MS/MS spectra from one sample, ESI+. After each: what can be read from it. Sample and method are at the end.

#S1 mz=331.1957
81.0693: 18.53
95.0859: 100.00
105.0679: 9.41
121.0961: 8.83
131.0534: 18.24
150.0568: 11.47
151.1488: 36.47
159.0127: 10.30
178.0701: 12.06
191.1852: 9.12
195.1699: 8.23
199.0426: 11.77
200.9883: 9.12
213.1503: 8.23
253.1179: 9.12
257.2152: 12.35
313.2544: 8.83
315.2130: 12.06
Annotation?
Small ions: 95.0859 C7H11+, 81.0693 C6H9+. Retention time: 4.6 min.

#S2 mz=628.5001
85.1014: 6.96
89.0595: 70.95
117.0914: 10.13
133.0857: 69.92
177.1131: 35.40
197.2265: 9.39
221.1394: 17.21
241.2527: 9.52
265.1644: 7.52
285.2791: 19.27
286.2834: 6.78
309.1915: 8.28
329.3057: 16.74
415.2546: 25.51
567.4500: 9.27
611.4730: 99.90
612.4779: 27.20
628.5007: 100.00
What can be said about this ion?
[M+NH4]+ of C32H66O10; a weak lead is CCCCCCCCCCCCCCOCCOCCOCCOCCOCCOCCOCCOCCOCCO or something close to it. Likely class: Organooxygen compounds. Retention time: 6.5 min.
Ranked candidates for C32H66O10 [M+NH4]+: 0.29 CCCCCCCCCCCCCCOCCOCCOCCOCCOCCOCCOCCOCCOCCO; 0.71 none of these
Fragment ions: m/z 85.1014 C6H13+; m/z 89.0595 C4H9O2+; m/z 117.0914 C6H13O2+; m/z 133.0857 C6H13O3+; m/z 177.1131 C8H17O4+; m/z 197.2265 C14H29+; m/z 241.2527 C16H33O+; m/z 265.1644 C12H25O6+; m/z 285.2791 C18H37O2+; m/z 309.1915 C14H29O7+; m/z 329.3057 C20H41O3+; m/z 415.2546 C18H39O10+; m/z 611.4730 C32H67O10+ (loss of NH3); m/z 628.5007 C32H70NO10+ precursor

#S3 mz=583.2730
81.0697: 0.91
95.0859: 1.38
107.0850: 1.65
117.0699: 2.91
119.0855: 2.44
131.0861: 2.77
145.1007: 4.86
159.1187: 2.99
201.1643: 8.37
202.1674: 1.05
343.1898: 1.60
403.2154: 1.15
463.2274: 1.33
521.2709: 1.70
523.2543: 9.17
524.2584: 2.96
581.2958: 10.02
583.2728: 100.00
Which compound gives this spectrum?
Best ion formula, uncertain: C27H44NaO12+. This scan alone may not settle the call. Retention time: 4.5 min.
Fragment ions: m/z 81.0697 C6H9+; m/z 95.0859 C7H11+; m/z 107.0850 C8H11+; m/z 117.0699 C9H9+; m/z 119.0855 C9H11+; m/z 131.0861 C10H11+; m/z 145.1007 C11H13+; m/z 201.1643 C15H21+; m/z 521.2709 C26H42NaO9+ (loss of CH2O3); m/z 523.2543 C27H39O10+ (loss of H5NaO2); m/z 583.2728 C27H44NaO12+ precursor

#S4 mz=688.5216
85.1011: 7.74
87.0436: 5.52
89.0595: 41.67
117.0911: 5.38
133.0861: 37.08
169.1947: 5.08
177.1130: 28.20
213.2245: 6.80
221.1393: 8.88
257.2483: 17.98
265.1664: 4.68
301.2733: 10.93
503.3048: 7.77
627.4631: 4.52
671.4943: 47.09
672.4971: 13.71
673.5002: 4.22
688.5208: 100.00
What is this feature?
[M+NH4]+ of C34H70O12; a weak lead is CCCCCCCCCCCCOCCOCCOCCOCCOCCOCCOCCOCCOCCOCCOCCO or something close to it. Likely class: Organooxygen compounds. Retention time: 5.7 min.
Ranked candidates for C34H70O12 [M+NH4]+: 0.29 CCCCCCCCCCCCOCCOCCOCCOCCOCCOCCOCCOCCOCCOCCOCCO; 0.71 none of these
Fragment ions: m/z 85.1011 C6H13+; m/z 87.0436 C4H7O2+; m/z 89.0595 C4H9O2+; m/z 117.0911 C6H13O2+; m/z 133.0861 C6H13O3+; m/z 169.1947 C12H25+; m/z 177.1130 C8H17O4+; m/z 221.1393 C10H21O5+; m/z 257.2483 C16H33O2+; m/z 301.2733 C18H37O3+; m/z 503.3048 C22H47O12+; m/z 671.4943 C34H71O12+ (loss of NH3); m/z 688.5208 C34H74NO12+ precursor

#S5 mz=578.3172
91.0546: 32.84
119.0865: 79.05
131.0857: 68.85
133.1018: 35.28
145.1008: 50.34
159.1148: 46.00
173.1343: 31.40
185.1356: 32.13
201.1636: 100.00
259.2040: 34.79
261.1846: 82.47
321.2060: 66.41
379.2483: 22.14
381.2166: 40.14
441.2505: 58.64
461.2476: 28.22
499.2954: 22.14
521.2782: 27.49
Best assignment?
Best ion formula, uncertain: C27H48NO12+. Retention time: 4.4 min.
Fragment ions: m/z 91.0546 C7H7+; m/z 119.0865 C9H11+; m/z 131.0857 C10H11+; m/z 133.1018 C10H13+; m/z 145.1008 C11H13+; m/z 201.1636 C15H21+; m/z 261.1846 C17H25O2+; m/z 321.2060 C19H29O4+; m/z 379.2483 C22H35O5+; m/z 441.2505 C26H35NO5+•

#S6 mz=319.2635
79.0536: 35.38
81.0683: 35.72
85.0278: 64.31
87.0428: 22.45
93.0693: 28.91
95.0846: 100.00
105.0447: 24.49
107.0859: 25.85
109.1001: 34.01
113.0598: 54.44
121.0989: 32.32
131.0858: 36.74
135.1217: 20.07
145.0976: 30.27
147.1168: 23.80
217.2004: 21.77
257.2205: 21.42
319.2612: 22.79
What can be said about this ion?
Ion formula C21H35O2+; adduct and structure open. Retention time: 6.3 min.

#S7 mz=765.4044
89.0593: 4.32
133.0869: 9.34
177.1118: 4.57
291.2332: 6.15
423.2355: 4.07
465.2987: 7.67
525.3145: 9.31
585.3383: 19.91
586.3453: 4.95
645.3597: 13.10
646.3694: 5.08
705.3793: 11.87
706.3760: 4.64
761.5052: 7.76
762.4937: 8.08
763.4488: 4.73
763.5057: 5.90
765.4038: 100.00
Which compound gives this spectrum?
Best ion formula, uncertain: C38H62NaO14+. Retention time: 5.9 min.

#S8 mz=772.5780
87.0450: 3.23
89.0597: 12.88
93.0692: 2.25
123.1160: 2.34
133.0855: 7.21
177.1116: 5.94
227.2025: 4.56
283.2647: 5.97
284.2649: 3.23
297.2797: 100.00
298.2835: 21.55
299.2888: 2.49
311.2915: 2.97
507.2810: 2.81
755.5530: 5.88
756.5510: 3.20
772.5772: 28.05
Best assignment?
Ion C39H82NO13+, likely [M+NH4]+ of C39H78O13; structure open. Retention time: 7.2 min.
Ranked candidates for C39H78O13 [M+NH4]+: 0.19 CCCCCCCCCCCCCCCCC(=O)OCCOCCOCCOCCOCCOCCOCCOCCOCCOCCOCCO (in silico); 0.81 none of these
Fragment ions: m/z 89.0597 C4H9O2+; m/z 133.0855 C6H13O3+; m/z 177.1116 C8H17O4+; m/z 297.2797 C19H37O2+; m/z 755.5530 C39H79O13+ (loss of NH3); m/z 772.5772 C39H82NO13+ precursor

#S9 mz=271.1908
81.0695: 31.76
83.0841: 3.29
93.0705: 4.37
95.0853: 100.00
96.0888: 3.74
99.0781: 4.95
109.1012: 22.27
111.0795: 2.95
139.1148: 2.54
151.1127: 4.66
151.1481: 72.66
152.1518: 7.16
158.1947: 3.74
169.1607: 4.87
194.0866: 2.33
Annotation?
Ion C15H27O4+, likely [M+H]+ of C15H26O4; structure open. Retention time: 4.5 min.
Fragment ions: m/z 81.0695 C6H9+; m/z 93.0705 C7H9+; m/z 95.0853 C7H11+; m/z 109.1012 C8H13+; m/z 151.1127 C10H15O+; m/z 151.1481 C11H19+

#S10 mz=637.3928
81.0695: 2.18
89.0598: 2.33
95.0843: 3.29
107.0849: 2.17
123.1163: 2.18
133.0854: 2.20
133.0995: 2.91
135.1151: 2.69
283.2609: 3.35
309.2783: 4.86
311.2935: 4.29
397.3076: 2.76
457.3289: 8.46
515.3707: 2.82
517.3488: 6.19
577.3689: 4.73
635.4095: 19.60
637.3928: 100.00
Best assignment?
Best ion formula, uncertain: C33H58NaO10+. This spectrum alone may not be enough to confirm it. Retention time: 7.0 min.
Fragment ions: m/z 81.0695 C6H9+; m/z 89.0598 C4H9O2+; m/z 107.0849 C8H11+; m/z 123.1163 C9H15+; m/z 133.0854 C6H13O3+; m/z 309.2783 C20H37O2+; m/z 311.2935 C20H39O2+; m/z 397.3076 C25H42NaO2+; m/z 457.3289 C27H46NaO4+; m/z 515.3707 C30H52NaO5+; m/z 517.3488 C29H50NaO6+; m/z 577.3689 C31H54NaO8+ (loss of C2H4O2); m/z 637.3928 C33H58NaO10+ precursor

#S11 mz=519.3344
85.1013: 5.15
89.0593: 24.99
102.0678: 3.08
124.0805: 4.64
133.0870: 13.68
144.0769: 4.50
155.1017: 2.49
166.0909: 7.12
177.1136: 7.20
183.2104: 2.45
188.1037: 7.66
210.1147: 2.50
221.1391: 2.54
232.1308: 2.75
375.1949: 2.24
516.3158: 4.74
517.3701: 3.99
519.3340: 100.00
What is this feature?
Small ions: 144.0769 C5H10N3O2+, 89.0593 C4H9O2+, 85.1013 C6H13+. Retention time: 6.0 min.

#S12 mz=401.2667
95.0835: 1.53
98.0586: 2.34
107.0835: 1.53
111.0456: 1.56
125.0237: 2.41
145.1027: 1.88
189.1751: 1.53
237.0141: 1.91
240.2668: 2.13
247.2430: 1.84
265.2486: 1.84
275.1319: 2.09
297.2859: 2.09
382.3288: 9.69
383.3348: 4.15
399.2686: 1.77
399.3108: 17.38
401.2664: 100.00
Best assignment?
Ion formula C23H38NaO4+; adduct and structure open. This ion alone may not settle the call. Retention time: 6.4 min.

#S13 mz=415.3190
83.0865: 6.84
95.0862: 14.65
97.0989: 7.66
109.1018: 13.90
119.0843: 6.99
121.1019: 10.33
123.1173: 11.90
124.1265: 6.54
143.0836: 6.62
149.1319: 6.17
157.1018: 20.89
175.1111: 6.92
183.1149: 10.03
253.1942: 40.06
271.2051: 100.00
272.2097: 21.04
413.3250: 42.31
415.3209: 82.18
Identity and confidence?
Small ions: 149.1319 C11H17+, 123.1173 C9H15+, 109.1018 C8H13+. Retention time: 6.7 min.

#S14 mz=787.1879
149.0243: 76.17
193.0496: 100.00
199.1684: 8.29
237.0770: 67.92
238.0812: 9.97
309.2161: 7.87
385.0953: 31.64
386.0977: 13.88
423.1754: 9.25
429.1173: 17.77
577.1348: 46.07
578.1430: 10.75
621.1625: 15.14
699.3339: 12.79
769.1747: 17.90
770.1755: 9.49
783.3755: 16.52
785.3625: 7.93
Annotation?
Ion C40H35O17+, likely [M+H]+ of C40H34O17; structure open. Retention time: 4.7 min.

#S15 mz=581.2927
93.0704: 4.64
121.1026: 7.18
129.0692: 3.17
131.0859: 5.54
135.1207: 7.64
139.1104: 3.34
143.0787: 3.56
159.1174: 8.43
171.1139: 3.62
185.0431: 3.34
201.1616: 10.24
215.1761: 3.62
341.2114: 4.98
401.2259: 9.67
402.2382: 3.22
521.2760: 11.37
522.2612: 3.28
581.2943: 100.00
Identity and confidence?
Small ions: 131.0859 C10H11+, 93.0704 C7H9+. Retention time: 4.7 min.

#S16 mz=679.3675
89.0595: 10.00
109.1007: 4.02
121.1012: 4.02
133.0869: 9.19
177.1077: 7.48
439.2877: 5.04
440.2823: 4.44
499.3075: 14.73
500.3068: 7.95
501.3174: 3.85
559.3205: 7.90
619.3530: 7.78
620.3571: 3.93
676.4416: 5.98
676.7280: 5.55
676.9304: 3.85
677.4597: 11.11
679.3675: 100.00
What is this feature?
Small ions: 121.1012 C9H13+, 109.1007 C8H13+, 89.0595 C4H9O2+. Retention time: 6.0 min.

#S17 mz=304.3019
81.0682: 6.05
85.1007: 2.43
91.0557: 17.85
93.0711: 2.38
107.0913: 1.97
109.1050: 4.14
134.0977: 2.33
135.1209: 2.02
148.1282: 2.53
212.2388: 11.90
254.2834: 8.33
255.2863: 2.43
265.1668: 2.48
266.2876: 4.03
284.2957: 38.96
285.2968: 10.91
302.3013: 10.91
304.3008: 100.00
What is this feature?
Mass differences fit HF to 284.2957. Small ions: 85.1007 C6H13+. Retention time: 4.7 min.

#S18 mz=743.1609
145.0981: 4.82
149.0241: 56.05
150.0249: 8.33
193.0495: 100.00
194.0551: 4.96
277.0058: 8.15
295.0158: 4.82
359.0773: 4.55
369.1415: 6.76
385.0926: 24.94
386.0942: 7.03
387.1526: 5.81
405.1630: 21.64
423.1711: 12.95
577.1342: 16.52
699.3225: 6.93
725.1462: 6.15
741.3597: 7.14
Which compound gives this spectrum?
Ion C38H31O16+, likely [M+H]+ of C38H30O16; structure open. Retention time: 4.6 min.
Ranked candidates for C38H30O16 [M+H]+: 0.36 O=C(O)c1ccc(C(=O)OCCOC(=O)c2ccc(C(=O)OCCOC(=O)c3ccc(C(=O)OCCOC(=O)c4ccc(C(=O)O)cc4)cc3)cc2)cc1; 0.07 O=C(O)c1ccccc1C(=O)OCCOC(=O)c1ccccc1C(=O)OCCOC(=O)c1ccccc1C(=O)OCCOC(=O)c1ccccc1C(=O)O (in silico); 0.57 none of these
Fragment ions: m/z 149.0241 C8H5O3+; m/z 193.0495 C10H9O4+; m/z 359.0773 C18H15O8+; m/z 385.0926 C20H17O8+; m/z 405.1630 C32H21+; m/z 577.1342 C30H25O12+

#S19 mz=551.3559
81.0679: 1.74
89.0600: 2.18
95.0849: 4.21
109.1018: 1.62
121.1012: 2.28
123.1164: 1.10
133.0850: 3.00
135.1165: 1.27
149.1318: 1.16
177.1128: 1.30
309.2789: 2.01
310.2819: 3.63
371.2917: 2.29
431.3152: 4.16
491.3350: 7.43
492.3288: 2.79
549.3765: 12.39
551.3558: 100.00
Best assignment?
Best ion formula, uncertain: C29H52NaO8+. Retention time: 7.0 min.
Fragment ions: m/z 95.0849 C7H11+; m/z 109.1018 C8H13+; m/z 121.1012 C9H13+; m/z 123.1164 C9H15+; m/z 135.1165 C10H15+; m/z 149.1318 C11H17+; m/z 309.2789 C20H37O2+; m/z 371.2917 C23H40NaO2+; m/z 431.3152 C27H43O4+; m/z 491.3350 C27H48NaO6+ (loss of C2H4O2); m/z 551.3558 C29H52NaO8+ precursor

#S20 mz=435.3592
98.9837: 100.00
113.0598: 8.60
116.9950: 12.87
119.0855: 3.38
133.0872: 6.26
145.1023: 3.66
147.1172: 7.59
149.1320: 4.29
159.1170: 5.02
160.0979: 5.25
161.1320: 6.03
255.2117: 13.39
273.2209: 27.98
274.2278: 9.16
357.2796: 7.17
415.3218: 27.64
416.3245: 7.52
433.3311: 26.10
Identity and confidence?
Best ion formula, uncertain: C24H52O4P+. This scan alone may not settle the call. Retention time: 5.3 min.

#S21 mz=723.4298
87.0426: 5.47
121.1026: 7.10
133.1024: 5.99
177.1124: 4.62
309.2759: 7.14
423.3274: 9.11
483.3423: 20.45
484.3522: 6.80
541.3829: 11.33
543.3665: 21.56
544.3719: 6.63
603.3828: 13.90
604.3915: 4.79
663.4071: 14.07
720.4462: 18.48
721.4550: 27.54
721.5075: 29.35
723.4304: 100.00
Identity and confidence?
Mass differences fit C2H4O2 to 663.4071, C6H12O6 to 543.3665. Retention time: 6.6 min.

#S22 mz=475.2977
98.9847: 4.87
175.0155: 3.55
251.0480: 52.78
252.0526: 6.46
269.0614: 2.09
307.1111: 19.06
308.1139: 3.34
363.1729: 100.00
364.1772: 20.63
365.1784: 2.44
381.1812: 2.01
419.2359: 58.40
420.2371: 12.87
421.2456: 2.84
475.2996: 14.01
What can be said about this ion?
Ion C28H44O4P+, likely [M+H]+ of C28H43O4P; structure open. Retention time: 6.3 min.
Ranked candidates for C28H43O4P [M+H]+: 0.30 bis(2,4-ditert-butylphenyl) hydrogen phosphate, CC(C)(C)c1ccc(OP(=O)(O)Oc2ccc(C(C)(C)C)cc2C(C)(C)C)c(C(C)(C)C)c1; 0.07 bis(2,6-ditert-butylphenyl) hydrogen phosphate, CC(C)(C)c1cccc(C(C)(C)C)c1OP(=O)(O)Oc1c(C(C)(C)C)cccc1C(C)(C)C; 0.04 CC(C)(C)CC(C)(C)c1ccc(OP(=O)(O)Oc2ccc(C(C)(C)CC(C)(C)C)cc2)cc1; 0.03 bis(3,5-ditert-butylphenyl) hydrogen phosphate, CC(C)(C)c1cc(OP(=O)(O)Oc2cc(C(C)(C)C)cc(C(C)(C)C)c2)cc(C(C)(C)C)c1; 0.56 none of these
Fragment ions: m/z 98.9847 H4O4P+; m/z 363.1729 C20H28O4P+; m/z 419.2359 C24H36O4P+ (loss of C4H8); m/z 475.2996 C28H44O4P+ precursor

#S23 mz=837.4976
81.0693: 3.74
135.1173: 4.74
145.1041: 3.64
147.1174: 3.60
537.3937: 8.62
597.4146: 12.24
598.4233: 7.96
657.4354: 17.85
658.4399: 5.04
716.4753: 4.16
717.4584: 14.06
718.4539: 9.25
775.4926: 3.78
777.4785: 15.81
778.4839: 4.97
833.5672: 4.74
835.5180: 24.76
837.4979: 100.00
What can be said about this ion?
Small ions: 135.1173 C10H15+, 81.0693 C6H9+. Retention time: 7.1 min.

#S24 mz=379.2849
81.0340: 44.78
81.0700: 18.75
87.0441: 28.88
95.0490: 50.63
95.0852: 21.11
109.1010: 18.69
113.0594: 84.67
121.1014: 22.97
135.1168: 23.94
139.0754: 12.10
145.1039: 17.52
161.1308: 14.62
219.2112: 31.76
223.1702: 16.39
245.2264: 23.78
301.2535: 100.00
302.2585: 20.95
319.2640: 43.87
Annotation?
[M+H]+ of C23H38O4; a weak lead is Persenone A, CCCCCC=CCC=CCCCCCC=CC(=O)CC(O)COC(C)=O or something close to it. Retention time: 6.3 min.
Ranked candidates for C23H38O4 [M+H]+: 0.51 Persenone A, CCCCCC=CCC=CCCCCCC=CC(=O)CC(O)COC(C)=O; 0.49 none of these
Fragment ions: m/z 81.0340 C5H5O+; m/z 81.0700 C6H9+; m/z 87.0441 C4H7O2+; m/z 95.0490 C6H7O+; m/z 95.0852 C7H11+; m/z 109.1010 C8H13+; m/z 113.0594 C6H9O2+; m/z 121.1014 C9H13+; m/z 135.1168 C10H15+; m/z 139.0754 C8H11O2+; m/z 219.2112 C16H27+; m/z 223.1702 C14H23O2+; m/z 245.2264 C18H29+; m/z 301.2535 C21H33O+ (loss of C2H6O3); m/z 319.2640 C21H35O2+ (loss of C2H4O2)

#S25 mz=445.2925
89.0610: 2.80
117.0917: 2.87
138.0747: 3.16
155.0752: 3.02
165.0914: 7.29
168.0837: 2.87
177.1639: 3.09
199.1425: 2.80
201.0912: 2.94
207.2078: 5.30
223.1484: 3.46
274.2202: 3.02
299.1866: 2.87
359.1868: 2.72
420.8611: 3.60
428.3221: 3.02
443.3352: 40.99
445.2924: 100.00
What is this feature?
Small ions: 165.0914 C10H13O2+. Retention time: 6.3 min.

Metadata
Source: Homo sapiens
Mass spectrometer: maXis
Study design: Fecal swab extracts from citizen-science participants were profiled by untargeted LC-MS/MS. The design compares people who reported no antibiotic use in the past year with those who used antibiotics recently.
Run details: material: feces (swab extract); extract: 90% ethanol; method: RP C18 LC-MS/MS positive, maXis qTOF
Study: AMG 500 antibiotics 09222016
Accession: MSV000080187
